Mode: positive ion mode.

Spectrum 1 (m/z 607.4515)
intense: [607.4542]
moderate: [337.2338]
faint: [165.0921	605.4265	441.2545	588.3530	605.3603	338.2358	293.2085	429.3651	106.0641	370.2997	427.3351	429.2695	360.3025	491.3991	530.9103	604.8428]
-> Best ion formula, uncertain: C34H64NaO7+. This scan alone may not settle the call. RT 8.7 min.

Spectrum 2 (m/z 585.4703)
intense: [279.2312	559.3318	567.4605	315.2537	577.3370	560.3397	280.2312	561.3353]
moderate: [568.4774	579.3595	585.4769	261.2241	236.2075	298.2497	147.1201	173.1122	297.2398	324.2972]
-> Best ion formula, uncertain: C34H65O7+. This scan alone may not settle the call. Some main peaks are unassigned, so the spectrum may be mixed. RT 8.8 min.

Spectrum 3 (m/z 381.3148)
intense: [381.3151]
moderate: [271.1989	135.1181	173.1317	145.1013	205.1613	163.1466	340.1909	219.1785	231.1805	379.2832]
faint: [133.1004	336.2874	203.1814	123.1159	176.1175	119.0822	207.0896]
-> Best ion formula, uncertain: C27H41O+. RT 8.8 min.

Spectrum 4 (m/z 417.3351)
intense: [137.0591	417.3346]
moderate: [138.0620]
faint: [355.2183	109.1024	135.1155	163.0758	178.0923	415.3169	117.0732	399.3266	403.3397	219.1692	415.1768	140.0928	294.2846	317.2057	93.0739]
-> Best ion formula, uncertain: C27H45O3+. Confidence 0.84. RT 8.8 min.
Peak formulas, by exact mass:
- 137.0591 = C8H9O2+
- 163.0758 = C10H11O2+
- 399.3266 = C27H43O2+
- 417.3346 = C27H45O3+ (precursor)

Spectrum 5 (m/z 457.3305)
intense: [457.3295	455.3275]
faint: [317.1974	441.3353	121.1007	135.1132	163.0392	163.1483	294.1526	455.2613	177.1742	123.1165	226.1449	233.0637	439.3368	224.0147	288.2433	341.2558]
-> Fragments with one fitting formula: 163.1483 C12H19+, 123.1165 C9H15+, 121.1007 C9H13+. RT 8.9 min.

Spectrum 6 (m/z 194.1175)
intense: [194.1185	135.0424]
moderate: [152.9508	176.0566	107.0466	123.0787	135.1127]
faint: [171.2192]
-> Best ion formula, uncertain: C11H16NO2+. Some main peaks are unassigned, so the spectrum may be mixed. RT 8.9 min.

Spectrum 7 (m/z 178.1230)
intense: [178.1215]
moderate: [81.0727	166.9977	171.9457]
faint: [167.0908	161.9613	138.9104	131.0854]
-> Best ion formula, uncertain: C11H16NO+. This scan alone may not settle the call. RT 8.9 min.

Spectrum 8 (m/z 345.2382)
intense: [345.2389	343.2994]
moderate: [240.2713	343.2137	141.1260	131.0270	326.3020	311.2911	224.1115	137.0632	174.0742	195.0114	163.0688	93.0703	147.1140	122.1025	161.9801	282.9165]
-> Best ion formula, uncertain: C20H34NaO3+. Another ion of the same compound would help confirm this. Some main peaks are unassigned, so the spectrum may be mixed. RT 8.9 min.

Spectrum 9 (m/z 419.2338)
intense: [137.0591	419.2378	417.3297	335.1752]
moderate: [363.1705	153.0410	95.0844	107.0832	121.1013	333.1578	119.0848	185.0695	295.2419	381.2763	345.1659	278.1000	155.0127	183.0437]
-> Mass differences fit C4H8 to 363.1705. Fragments with one fitting formula: 121.1013 C9H13+, 119.0848 C9H11+. RT 8.9 min.

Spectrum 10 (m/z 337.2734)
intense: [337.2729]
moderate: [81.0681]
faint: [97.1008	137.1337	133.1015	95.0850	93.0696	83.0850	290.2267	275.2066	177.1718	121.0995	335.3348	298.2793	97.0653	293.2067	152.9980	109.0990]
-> Composition C21H37O3+; not identified further. RT 9.0 min.

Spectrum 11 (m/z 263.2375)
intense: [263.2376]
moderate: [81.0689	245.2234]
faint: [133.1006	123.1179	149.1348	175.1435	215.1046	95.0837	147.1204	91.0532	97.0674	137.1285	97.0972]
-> Composition C18H31O+; not identified further. Possibly formed in the source. RT 9.0 min.

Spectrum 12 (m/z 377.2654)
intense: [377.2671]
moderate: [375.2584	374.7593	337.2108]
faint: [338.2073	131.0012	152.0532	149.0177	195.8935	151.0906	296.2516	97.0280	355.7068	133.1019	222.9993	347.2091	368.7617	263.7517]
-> Composition C21H38NaO4+; not identified further. Another ion of the same compound would help confirm this. RT 9.0 min.

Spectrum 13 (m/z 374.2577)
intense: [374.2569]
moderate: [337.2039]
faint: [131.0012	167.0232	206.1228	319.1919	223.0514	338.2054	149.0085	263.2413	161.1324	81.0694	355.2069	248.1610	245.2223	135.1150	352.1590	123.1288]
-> Fragments with one fitting formula: 161.1324 C12H17+, 81.0694 C6H9+. RT 9.0 min.

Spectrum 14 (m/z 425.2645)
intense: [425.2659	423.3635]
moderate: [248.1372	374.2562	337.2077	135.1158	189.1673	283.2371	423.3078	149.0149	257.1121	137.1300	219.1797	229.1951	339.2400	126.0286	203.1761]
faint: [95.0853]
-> Best ion formula, uncertain: C25H38NaO4+. Another ion of the same compound would help confirm this. RT 9.0 min.

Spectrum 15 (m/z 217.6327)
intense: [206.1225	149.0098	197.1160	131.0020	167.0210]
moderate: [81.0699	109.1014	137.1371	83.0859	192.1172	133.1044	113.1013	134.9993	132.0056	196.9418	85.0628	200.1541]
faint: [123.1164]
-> Unassigned. RT 9.1 min.

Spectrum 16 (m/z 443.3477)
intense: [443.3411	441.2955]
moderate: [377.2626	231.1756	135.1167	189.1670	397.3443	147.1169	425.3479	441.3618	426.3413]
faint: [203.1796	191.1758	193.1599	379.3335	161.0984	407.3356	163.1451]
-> Mass differences fit CH2O2 + H2O to 379.3335. Fragments with one fitting formula: 147.1169 C11H15+, 135.1167 C10H15+. RT 9.1 min.

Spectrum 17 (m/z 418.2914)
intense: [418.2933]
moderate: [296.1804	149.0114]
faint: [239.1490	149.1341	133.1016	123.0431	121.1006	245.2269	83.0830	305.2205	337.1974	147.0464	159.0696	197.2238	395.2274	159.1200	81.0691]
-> Best ion formula, uncertain: C23H41NNaO4+. Another ion of the same compound would help confirm this. RT 9.1 min.

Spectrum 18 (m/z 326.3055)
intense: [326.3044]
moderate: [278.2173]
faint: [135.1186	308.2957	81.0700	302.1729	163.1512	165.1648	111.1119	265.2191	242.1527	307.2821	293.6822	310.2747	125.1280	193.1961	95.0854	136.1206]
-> Composition C20H40NO2+; not identified further. RT 9.1 min.

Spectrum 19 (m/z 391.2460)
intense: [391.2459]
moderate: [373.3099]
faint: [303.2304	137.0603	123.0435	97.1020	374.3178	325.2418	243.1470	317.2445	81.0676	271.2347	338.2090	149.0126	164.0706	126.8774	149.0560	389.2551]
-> Best ion formula, uncertain: C21H36NaO5+. Another ion of the same compound would help confirm this. RT 9.2 min.

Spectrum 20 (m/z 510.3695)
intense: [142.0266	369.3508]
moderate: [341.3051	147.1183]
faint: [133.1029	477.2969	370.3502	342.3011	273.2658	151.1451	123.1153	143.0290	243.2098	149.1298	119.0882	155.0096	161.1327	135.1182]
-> [M+H]+ of C29H52NO4P; probably CC(C)CCCC(C)C1CCC2C3CC=C4CC(OP(=O)(O)OCCN)CCC4(C)C3CCC12C or a near isomer. Class: Steroids and steroid derivatives. Confidence 0.74. RT 9.2 min.
Possible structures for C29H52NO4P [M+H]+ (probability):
- 0.34 CC(C)CCCC(C)C1CCC2C3CC=C4CC(OP(=O)(O)OCCN)CCC4(C)C3CCC12C
- 0.66 other
Peak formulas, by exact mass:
- 142.0266 = C2H9NO4P+
- 369.3508 = C27H45+

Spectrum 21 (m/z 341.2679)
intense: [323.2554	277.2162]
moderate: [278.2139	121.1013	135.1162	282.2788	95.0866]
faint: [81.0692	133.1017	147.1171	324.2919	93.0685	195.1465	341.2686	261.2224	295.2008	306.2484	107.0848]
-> Best ion formula, uncertain: C20H37O4+. This scan alone may not settle the call. RT 9.2 min.

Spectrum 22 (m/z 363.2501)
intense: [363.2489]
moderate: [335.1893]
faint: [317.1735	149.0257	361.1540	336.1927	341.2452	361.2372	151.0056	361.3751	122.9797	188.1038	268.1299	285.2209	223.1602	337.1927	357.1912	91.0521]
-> Best ion formula, uncertain: C20H36NaO4+. This scan alone may not settle the call. RT 9.2 min.

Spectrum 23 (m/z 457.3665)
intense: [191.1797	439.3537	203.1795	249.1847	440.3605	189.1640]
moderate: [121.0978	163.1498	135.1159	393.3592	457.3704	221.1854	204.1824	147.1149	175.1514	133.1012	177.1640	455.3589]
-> Composition C30H49O3+; not identified further. This scan alone may not settle the call. Confidence 0.98. RT 9.2 min.
Possible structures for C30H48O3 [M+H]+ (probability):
- 0.09 Katonic acid, CC1(C(=O)O)CCC2(C)CCC3(C)C(=CCC4C5(C)CCC(O)C(C)(C)C5CCC43C)C2C1
- 0.07 Oleanolic acid, CC1(C)CCC2(C(=O)O)CCC3(C)C(=CCC4C5(C)CCC(O)C(C)(C)C5CCC43C)C2C1
- 0.06 Ursolic acid (Malol), CC1CC(C(=O)O)C2CCC3(C)C(=CCC4C5(C)CCC(O)C(C)(C)C5CCC43C)C2C1C
- 0.78 other
Peak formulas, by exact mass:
- 133.1012 = C10H13+
- 135.1159 = C10H15+
- 177.1640 = C13H21+
- 189.1640 = C14H21+
- 191.1797 = C14H23+
- 203.1795 = C15H23+
- 249.1847 = C16H25O2+
- 457.3704 = C30H49O3+ (precursor)

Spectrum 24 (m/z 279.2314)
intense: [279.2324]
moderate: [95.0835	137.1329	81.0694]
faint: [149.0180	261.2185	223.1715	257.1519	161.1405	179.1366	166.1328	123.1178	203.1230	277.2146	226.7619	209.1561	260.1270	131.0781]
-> Composition C18H31O2+; not identified further. RT 9.2 min.

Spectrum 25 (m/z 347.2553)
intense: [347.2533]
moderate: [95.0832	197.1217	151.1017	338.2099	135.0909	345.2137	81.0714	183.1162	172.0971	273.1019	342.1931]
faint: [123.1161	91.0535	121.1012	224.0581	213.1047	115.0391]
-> Fragments with one fitting formula: 172.0971 C8H14NO3+, 135.0909 C8H11N2+, 123.1161 C9H15+, 121.1012 C9H13+, 115.0391 C5H7O3+, 91.0535 C7H7+. RT 9.2 min.

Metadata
Organism or sample type: Mus musculus
MS platform: maXis
Preparation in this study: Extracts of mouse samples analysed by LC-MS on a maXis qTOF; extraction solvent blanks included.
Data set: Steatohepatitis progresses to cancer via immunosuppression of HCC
Keywords: HCC, NAFLD, NASH
Accession: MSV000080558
